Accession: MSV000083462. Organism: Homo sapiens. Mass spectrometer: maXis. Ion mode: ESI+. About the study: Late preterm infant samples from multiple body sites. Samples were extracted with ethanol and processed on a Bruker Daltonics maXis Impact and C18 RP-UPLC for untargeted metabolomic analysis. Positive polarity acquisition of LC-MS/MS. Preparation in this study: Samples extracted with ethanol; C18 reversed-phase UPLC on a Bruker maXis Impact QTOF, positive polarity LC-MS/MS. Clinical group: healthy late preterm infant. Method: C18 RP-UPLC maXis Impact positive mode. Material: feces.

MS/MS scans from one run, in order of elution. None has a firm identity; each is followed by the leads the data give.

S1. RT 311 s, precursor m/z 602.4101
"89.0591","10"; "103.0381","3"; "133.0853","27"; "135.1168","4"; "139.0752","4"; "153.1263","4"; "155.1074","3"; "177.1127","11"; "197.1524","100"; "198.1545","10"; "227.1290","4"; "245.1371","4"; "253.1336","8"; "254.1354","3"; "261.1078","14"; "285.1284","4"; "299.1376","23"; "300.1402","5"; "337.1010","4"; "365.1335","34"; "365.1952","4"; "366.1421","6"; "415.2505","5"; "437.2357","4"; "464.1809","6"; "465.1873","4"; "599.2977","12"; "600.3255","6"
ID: Tentative composition C28H60NO12+. Confidence 0.51.
Peaks: m/z 89.0591 C4H9O2+ | m/z 133.0853 C6H13O3+ | m/z 135.1168 C10H15+ | m/z 139.0752 C8H11O2+ | m/z 153.1263 C10H17O+ | m/z 197.1524 C12H21O2+ | m/z 415.2505 C18H39O10+

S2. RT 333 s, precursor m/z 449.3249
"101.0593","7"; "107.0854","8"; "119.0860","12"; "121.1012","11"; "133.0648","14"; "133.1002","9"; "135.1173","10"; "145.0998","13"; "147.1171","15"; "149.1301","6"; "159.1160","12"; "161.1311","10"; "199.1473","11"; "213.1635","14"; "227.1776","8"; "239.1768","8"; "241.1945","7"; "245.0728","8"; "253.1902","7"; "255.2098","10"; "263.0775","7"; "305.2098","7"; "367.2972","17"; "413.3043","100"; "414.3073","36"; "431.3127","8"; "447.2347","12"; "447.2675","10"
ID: Likely CC(CCCC(CO)C(=O)O)C1CCC2C3C(O)CC4CC(O)CCC4(C)C3CC(O)C12C or a close isomer (C27H46O6, [M+H-H2O]+). Class: Steroids and steroid derivatives. Confidence 0.71.
Peaks: m/z 101.0593 C5H9O2+ | m/z 107.0854 C8H11+ | m/z 119.0860 C9H11+ | m/z 121.1012 C9H13+ | m/z 133.0648 C9H9O+ | m/z 133.1002 C10H13+ | m/z 135.1173 C10H15+ | m/z 145.0998 C11H13+ | m/z 147.1171 C11H15+ | m/z 159.1160 C12H15+ | m/z 161.1311 C12H17+ | m/z 199.1473 C15H19+ | m/z 213.1635 C16H21+ | m/z 227.1776 C17H23+ | m/z 241.1945 C18H25+ | m/z 255.2098 C19H27+ | m/z 305.2098 C19H29O3+ | m/z 367.2972 C26H39O+ (CH6O4 lost) | m/z 413.3043 C27H41O3+ (2 H2O lost) | m/z 431.3127 C27H43O4+ (H2O lost)

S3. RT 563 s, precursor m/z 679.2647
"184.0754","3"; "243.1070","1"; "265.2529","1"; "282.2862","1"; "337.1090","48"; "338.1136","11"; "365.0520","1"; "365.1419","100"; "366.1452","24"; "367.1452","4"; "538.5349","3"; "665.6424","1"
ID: Formula candidates: C27H43N4O16+, score 0.33.

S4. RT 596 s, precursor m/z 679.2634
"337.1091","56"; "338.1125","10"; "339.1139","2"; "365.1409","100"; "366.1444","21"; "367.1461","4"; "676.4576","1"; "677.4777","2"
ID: Formula candidates: C27H43N4O16+, score 0.08.
